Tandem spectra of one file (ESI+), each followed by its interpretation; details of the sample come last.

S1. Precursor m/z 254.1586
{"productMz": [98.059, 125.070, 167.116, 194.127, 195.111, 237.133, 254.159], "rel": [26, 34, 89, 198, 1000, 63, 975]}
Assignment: Tentatively Verpacamide A, NC(N)=NCCCC1NC(=O)C2CCCN2C1=O or a related isomer (C11H19N5O2, [M+H]+). Class: Carboxylic acids and derivatives. Retention time: 0.4 min.
Annotated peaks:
  167.116: C9H15N2O+ (loss of C2H5N3O)
  194.127: C10H16N3O+ (loss of CH4N2O)
  195.111: C10H15N2O2+ (loss of CH5N3)
  237.133: C11H17N4O2+ (loss of NH3)
  254.159: C11H20N5O2+ (precursor)
Chance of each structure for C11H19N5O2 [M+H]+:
  Verpacamide A, NC(N)=NCCCC1NC(=O)C2CCCN2C1=O (60%)
  other (40%)

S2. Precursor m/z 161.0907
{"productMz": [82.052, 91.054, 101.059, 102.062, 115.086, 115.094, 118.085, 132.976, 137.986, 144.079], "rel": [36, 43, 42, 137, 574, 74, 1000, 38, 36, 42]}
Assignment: Likely N-carbamoyl-valine, CC(C)C(NC(N)=O)C(=O)O (C6H12N2O3, [M+H]+). Class: Carboxylic acids and derivatives. Retention time: 0.7 min.
Annotated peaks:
  101.059: C5H9O2+ (piece *C(C(=O)O)C(C)C)
  115.086: C5H11N2O+ (loss of CH2O2)
  118.085: C5H12NO2+ (loss of HNCO)
Chance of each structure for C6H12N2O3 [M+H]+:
  N-carbamoyl-valine, CC(C)C(NC(N)=O)C(=O)O (78%)
  other (22%)

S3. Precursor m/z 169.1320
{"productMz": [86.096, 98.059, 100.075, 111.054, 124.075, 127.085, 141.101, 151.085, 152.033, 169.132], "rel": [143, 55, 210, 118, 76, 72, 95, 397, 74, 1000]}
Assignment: Likely formula C9H16N2O ([M+H]+, ion C9H17N2O+). Retention time: 1.0 min.
Annotated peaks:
  86.096: C5H12N+ (loss of C4H5NO)
  98.059: C5H8NO+ (loss of C4H9N)
  100.075: C5H10NO+ (loss of C4H7N)
  111.054: C5H7N2O+ (loss of C4H10)
  124.075: C7H10NO+ (loss of C2H7N)
  127.085: C6H11N2O+ (loss of C3H6)
  141.101: C7H13N2O+ (loss of C2H4)
  169.132: C9H17N2O+ (precursor)

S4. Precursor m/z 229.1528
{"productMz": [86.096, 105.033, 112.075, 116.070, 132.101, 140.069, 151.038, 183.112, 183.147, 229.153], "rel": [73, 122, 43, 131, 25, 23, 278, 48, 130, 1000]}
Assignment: Likely formula C11H20N2O3 ([M+H]+, ion C11H21N2O3+). Class: Carboxylic acids and derivatives. Retention time: 0.6 min.
Annotated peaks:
  86.096: C5H12N+ (loss of C6H9NO3)
  105.033: C7H5O+ (loss of C4H16N2O2)
  112.075: C6H10NO+ (loss of C5H11NO2)
  116.070: C5H10NO2+ (loss of C6H11NO)
  132.101: C6H14NO2+ (loss of C5H7NO)
  140.069: C7H10NO2+ (loss of C4H11NO)
  183.112: C9H15N2O2+ (loss of C2H6O)
  183.147: C10H19N2O+ (loss of CH2O2)
  229.153: C11H21N2O3+ (precursor)

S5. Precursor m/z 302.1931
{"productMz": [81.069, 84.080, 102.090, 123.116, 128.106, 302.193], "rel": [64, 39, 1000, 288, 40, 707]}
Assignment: Tentatively CC1(C)CC(OC(=O)CCC(=O)O)CC(C)(C)N1CCO (C15H27NO5, [M+H]+). Retention time: 0.7 min.
Annotated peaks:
  81.069: C6H9+
  102.090: C5H12NO+
  123.116: C9H15+ (loss of C6H13NO5)
  128.106: C7H14NO+ (loss of C8H14O4)
  302.193: C15H28NO5+ (precursor)
Chance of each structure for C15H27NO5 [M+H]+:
  CC1(C)CC(OC(=O)CCC(=O)O)CC(C)(C)N1CCO (56%)
  CC1(C)CC(O)CC(C)(C)N1CCOC(=O)CCC(=O)O (7%)
  CCON1C(C)(C)CC(OC(=O)CCC(=O)O)CC1(C)C (3%)
  other (34%)

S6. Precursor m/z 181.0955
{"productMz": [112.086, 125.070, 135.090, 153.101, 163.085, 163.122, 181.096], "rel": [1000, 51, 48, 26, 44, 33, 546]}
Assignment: Ion formula C9H13N2O2+; adduct and structure open. Some main peaks are unassigned, so the spectrum may be mixed. Retention time: 0.5 min.

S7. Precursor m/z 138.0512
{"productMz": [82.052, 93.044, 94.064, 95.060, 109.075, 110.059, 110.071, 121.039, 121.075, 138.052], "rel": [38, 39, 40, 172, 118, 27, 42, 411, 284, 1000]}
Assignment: Ion formula C5H9NNaO2+; adduct and structure open. This ion alone may not settle the call. Retention time: 0.3 min.

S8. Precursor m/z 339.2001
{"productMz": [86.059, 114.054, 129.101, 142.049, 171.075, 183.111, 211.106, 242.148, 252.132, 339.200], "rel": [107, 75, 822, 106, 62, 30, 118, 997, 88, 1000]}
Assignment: Likely formula C16H26N4O4 ([M+H]+, ion C16H27N4O4+). Retention time: 0.5 min.
Annotated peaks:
  86.059: C4H8NO+
  114.054: C5H8NO2+
  129.101: C6H13N2O+
  142.049: C6H8NO3+ (loss of C10H19N3O)
  171.075: C7H11N2O3+ (loss of C9H16N2O)
  211.106: C10H15N2O3+ (loss of C6H12N2O)
  242.148: C11H20N3O3+ (loss of C5H7NO)
  252.132: C12H18N3O3+ (loss of C4H9NO)
  339.200: C16H27N4O4+ (precursor)

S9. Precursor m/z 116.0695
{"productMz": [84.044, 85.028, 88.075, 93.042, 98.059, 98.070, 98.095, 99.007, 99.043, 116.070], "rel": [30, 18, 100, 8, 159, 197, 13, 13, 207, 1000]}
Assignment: Likely formula C5H9NO2 ([M+H]+, ion C5H10NO2+). Retention time: 0.4 min.
Annotated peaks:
  84.044: C4H6NO+ (loss of CH4O)
  85.028: C4H5O2+ (loss of CH5N)
  88.075: C4H10NO+ (loss of CO)
  98.059: C5H8NO+ (loss of H2O)
  99.043: C5H7O2+ (loss of NH3)
  116.070: C5H10NO2+ (precursor)
Chance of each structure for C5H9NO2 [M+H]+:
  2-methoxy-3,4-dihydro-2H-pyrrol-5-ol, COC1CCC(O)=N1 (9%)
  methyl 4-iminobutanoate, COC(=O)CCC=N (3%)
  other (88%)

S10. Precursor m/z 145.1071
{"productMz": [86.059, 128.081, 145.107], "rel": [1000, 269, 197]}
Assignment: Likely 4-guanidinobutanamide, NC(=O)CCCN=C(N)N (C5H12N4O, [M+H]+). Class: Carboxylic acids and derivatives. Retention time: 0.3 min.
Annotated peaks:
  86.059: C4H8NO+ (piece *CCCC(N)=O)
  128.081: C5H10N3O+ (loss of NH3)
  145.107: C5H13N4O+ (precursor)
Chance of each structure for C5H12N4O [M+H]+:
  4-guanidinobutanamide, NC(=O)CCCN=C(N)N (86%)
  4-(hydrazinylmethylideneamino)butanamide, NN=CNCCCC(N)=O (4%)
  other (10%)

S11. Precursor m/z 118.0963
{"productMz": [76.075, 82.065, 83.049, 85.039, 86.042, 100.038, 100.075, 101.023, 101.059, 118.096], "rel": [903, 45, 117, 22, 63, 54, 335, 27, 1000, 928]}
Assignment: Tentative composition C4H12N3O+. Retention time: 0.3 min.

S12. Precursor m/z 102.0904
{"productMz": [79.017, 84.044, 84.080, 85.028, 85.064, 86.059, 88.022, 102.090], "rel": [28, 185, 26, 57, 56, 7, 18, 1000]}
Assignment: Ion formula C5H12NO+; adduct and structure open. Retention time: 0.8 min.

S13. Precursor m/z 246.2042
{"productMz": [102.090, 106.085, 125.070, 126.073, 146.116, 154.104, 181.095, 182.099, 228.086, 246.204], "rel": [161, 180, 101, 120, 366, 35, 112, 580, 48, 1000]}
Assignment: Ion formula C13H28NO3+; adduct and structure open. Retention time: 0.4 min.

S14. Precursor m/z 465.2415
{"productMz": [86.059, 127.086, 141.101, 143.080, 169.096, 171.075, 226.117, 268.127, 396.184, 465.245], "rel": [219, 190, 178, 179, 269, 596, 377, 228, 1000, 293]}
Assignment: Tentative composition C21H33N6O6+. Retention time: 0.8 min.
Annotated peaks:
  86.059: C4H8NO+
  127.086: C6H11N2O+
  141.101: C7H13N2O+
  143.080: C6H11N2O2+
  169.096: C8H13N2O2+
  171.075: C7H11N2O3+
  226.117: C10H16N3O3+
  268.127: C12H18N3O4+ (loss of C9H15N3O2)
  396.184: C17H26N5O6+ (loss of C4H7N)
  465.245: C21H33N6O6+ (precursor)

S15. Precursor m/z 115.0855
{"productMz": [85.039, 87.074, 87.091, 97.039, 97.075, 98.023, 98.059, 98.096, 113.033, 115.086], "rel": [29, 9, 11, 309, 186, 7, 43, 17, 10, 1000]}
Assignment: Likely formula C5H10N2O ([M+H]+, ion C5H11N2O+). Retention time: 0.3 min.

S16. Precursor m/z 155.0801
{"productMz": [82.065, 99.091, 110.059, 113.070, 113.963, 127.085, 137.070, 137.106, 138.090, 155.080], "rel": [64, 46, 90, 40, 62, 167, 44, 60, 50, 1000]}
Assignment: [M+H]+ of C7H10N2O2; probably Cyclo-prolylglycine, O=C1NCC(=O)N2CCCC12 or a near isomer. Class: Carboxylic acids and derivatives. Retention time: 0.5 min.
Annotated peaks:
  82.065: C5H8N+ (loss of C2H3NO2)
  99.091: C5H11N2+ (loss of C2O2)
  110.059: C6H8NO+ (loss of CH3NO)
  113.070: C5H9N2O+ (loss of C2H2O)
  127.085: C6H11N2O+ (loss of CO)
  137.070: C7H9N2O+ (loss of H2O)
  155.080: C7H11N2O2+ (precursor)
Chance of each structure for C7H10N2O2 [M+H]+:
  Cyclo-prolylglycine, O=C1NCC(=O)N2CCCC12 (81%)
  other (19%)

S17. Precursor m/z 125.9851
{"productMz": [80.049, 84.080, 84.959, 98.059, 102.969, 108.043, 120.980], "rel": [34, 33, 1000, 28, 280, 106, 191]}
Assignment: Reads as calcium adduct ion (CaC3H4NO2+). Retention time: 0.7 min.

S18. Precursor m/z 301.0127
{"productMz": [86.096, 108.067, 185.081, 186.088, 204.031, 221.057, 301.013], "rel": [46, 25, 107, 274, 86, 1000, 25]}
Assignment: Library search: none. Tentative formulas, best first: C10H10ClN4O3S+, score 0.21. Neutral losses: SO3 to 221.057. Retention time: 0.7 min.

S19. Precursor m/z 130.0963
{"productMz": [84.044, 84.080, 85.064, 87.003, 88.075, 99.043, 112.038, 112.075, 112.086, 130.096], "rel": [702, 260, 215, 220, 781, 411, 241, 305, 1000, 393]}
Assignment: Likely formula C5H11N3O ([M+H]+, ion C5H12N3O+). Retention time: 0.5 min.
Annotated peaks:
  84.044: C4H6NO+ (loss of CH6N2)
  88.075: C4H10NO+ (loss of CH2N2)
  112.086: C5H10N3+ (loss of H2O)
  130.096: C5H12N3O+ (precursor)

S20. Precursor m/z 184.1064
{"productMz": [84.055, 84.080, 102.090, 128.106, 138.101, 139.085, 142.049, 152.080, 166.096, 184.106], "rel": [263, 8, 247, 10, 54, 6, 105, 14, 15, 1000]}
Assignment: Likely formula C8H13N3O2 ([M+H]+, ion C8H14N3O2+). Retention time: 0.6 min.
Annotated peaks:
  84.055: C3H6N3+ (loss of C5H8O2)
  102.090: C5H12NO+ (loss of C3H2N2O)
  138.101: C7H12N3+ (loss of CH2O2)
  152.080: C7H10N3O+ (loss of CH4O)
  166.096: C8H12N3O+ (loss of H2O)
  184.106: C8H14N3O2+ (precursor)

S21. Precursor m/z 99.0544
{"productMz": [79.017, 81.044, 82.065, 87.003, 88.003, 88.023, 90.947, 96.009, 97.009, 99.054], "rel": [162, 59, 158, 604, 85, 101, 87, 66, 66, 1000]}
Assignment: Ion formula C4H7N2O+; adduct and structure open. This scan alone may not settle the call. Retention time: 0.7 min.

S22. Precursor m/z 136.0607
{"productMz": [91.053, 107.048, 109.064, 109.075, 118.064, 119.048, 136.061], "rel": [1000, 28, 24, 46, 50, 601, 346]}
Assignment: Ion formula C5H6N5+; adduct and structure open. Some main peaks are unassigned, so the spectrum may be mixed. Retention time: 0.4 min.

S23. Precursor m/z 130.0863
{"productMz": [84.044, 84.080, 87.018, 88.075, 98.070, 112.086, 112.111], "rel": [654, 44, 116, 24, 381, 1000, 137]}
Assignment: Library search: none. No formula scored well. Neutral losses: C2H6O to 84.044. Small ions: 84.044 C4H6NO+. Often a marker: 84.044 (glutamate or glutamine fragment); isomers are possible. Retention time: 0.4 min.

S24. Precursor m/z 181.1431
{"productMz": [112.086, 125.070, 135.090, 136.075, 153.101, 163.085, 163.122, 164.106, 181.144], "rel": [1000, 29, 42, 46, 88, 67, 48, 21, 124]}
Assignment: Tentative composition C9H17N4+. Retention time: 0.6 min.
Annotated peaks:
  112.086: C5H10N3+ (loss of C4H7N)
  135.090: C8H11N2+ (loss of CH6N2)
  181.144: C9H17N4+ (precursor)

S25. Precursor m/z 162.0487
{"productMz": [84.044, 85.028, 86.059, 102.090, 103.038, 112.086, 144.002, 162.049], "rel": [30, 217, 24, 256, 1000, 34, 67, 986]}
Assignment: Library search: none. No formula scored well. Retention time: 0.3 min.

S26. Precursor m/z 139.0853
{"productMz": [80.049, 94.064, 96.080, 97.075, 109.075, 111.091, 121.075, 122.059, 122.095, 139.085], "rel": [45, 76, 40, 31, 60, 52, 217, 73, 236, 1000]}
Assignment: Likely formula C7H10N2O ([M+H]+, ion C7H11N2O+). Retention time: 0.6 min.
Annotated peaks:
  80.049: C5H6N+ (loss of C2H5NO)
  94.064: C6H8N+ (loss of CH3NO)
  96.080: C6H10N+ (loss of HNCO)
  97.075: C5H9N2+ (loss of C2H2O)
  109.075: C6H9N2+ (loss of CH2O)
  111.091: C6H11N2+ (loss of CO)
  121.075: C7H9N2+ (loss of H2O)
  122.059: C7H8NO+ (loss of NH3)
  139.085: C7H11N2O+ (precursor)

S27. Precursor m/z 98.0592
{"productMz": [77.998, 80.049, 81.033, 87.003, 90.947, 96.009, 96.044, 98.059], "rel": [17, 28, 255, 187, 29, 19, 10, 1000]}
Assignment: Likely formula C5H7NO ([M+H]+, ion C5H8NO+). Retention time: 0.7 min.
Annotated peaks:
  80.049: C5H6N+ (loss of H2O)
  81.033: C5H5O+ (loss of NH3)
  98.059: C5H8NO+ (precursor)
Chance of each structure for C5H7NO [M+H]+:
  Furfurylamine, NCc1ccco1 (29%)
  3-iminocyclopentan-1-one, N=C1CCC(=O)C1 (11%)
  5,6-Dihydropyridin-2(1H)-one, OC1=NCCC=C1 (4%)
  other (56%)

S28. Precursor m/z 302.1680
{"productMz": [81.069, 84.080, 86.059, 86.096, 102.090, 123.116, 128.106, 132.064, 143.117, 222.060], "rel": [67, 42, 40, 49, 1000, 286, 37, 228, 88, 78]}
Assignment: Likely formula C13H23N3O5 ([M+H]+, ion C13H24N3O5+). This scan alone may not settle the call. Retention time: 0.7 min.
Annotated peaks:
  81.069: C6H9+
  84.080: C5H10N+
  86.059: C4H8NO+
  86.096: C5H12N+
  102.090: C5H12NO+
  123.116: C9H15+ (loss of C4H9N3O5)
  132.064: C5H10NO3+ (loss of C8H14N2O2)
  143.117: C7H15N2O+ (loss of C6H9NO4)
Chance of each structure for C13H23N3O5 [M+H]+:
  CC(C)CC(NC(=O)CNC(=O)C1CC(O)CN1)C(=O)O (in silico) (7%)
  CCC(C)C(NC(=O)CNC(=O)C1CC(O)CN1)C(=O)O (in silico) (4%)
  other (89%)

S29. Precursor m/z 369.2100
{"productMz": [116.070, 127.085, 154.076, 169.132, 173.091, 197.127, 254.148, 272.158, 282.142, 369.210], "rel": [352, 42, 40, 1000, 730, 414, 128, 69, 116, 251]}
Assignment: [M+H]+ of C17H28N4O5; probably Pro-Val-Gly-Pro, CC(C)C(NC(=O)C1CCCN1)C(=O)NCC(=O)N1CCCC1C(=O)O or a near isomer. Class: Polypeptides. Retention time: 0.8 min.
Annotated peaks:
  116.070: C5H10NO2+
  127.085: C6H11N2O+
  169.132: C9H17N2O+
  173.091: C7H13N2O3+ (loss of C10H16N2O2)
  197.127: C10H17N2O2+ (loss of C7H12N2O3)
  254.148: C12H20N3O3+ (loss of C5H9NO2)
  272.158: C12H22N3O4+ (loss of C5H7NO)
  282.142: C13H20N3O4+ (loss of C4H9NO)
  369.210: C17H29N4O5+ (precursor)
Chance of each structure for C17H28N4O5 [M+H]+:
  Pro-Val-Gly-Pro, CC(C)C(NC(=O)C1CCCN1)C(=O)NCC(=O)N1CCCC1C(=O)O (75%)
  other (25%)

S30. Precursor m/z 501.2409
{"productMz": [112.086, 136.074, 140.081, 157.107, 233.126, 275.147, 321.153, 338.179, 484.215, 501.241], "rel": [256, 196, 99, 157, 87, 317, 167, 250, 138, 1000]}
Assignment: [M+H]+ of C24H32N6O6; probably Arg-Tyr-Tyr, NC(N)=NCCCC(N)C(=O)NC(Cc1ccc(O)cc1)C(=O)NC(Cc1ccc(O)cc1)C(=O)O or a near isomer. Class: Polypeptides. Retention time: 0.8 min.
Annotated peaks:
  112.086: C5H10N3+
  136.074: C8H10NO+
  140.081: C6H10N3O+
  157.107: C6H13N4O+
  233.126: C13H17N2O2+
  321.153: C15H21N4O4+ (loss of C9H12N2O2)
  338.179: C15H24N5O4+ (loss of C9H9NO2)
  484.215: C24H30N5O6+ (loss of NH3)
  501.241: C24H33N6O6+ (precursor)
Chance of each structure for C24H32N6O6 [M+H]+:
  Arg-Tyr-Tyr, NC(N)=NCCCC(N)C(=O)NC(Cc1ccc(O)cc1)C(=O)NC(Cc1ccc(O)cc1)C(=O)O (73%)
  Tyr-Arg-Tyr, NC(N)=NCCCC(NC(=O)C(N)Cc1ccc(O)cc1)C(=O)NC(Cc1ccc(O)cc1)C(=O)O (5%)
  other (22%)

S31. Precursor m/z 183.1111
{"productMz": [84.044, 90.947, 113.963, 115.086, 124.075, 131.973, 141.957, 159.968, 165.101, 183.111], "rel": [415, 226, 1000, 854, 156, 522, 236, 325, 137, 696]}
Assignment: Tentative composition C9H15N2O2+. Some main peaks are unassigned, so the spectrum may be mixed. Retention time: 0.8 min.

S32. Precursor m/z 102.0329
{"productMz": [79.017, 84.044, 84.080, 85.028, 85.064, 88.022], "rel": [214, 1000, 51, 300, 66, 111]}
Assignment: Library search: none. No formula scored well. Retention time: 1.0 min.

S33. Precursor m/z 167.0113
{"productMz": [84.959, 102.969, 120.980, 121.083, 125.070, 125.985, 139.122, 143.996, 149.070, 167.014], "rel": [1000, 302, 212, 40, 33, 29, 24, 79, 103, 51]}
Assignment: Likely inorganic or metal-containing ion. Retention time: 0.8 min.

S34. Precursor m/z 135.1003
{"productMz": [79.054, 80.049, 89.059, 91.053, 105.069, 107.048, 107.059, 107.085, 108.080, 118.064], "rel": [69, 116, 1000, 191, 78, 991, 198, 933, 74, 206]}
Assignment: Tentatively 2-(2-Ethoxyethoxy)ethanol, CCOCCOCCO (C6H14O3, [M+H]+). Retention time: 0.9 min.

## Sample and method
Sample origin: Homo sapiens
Mass spectrometer: Q Exactive
This injection: method: C18 reverse phase, ESI positive, Q Exactive; extract: methanol-water (1:1); material: tooth powder; clinical group: no disease reported
Project: phase2 1000 teeth
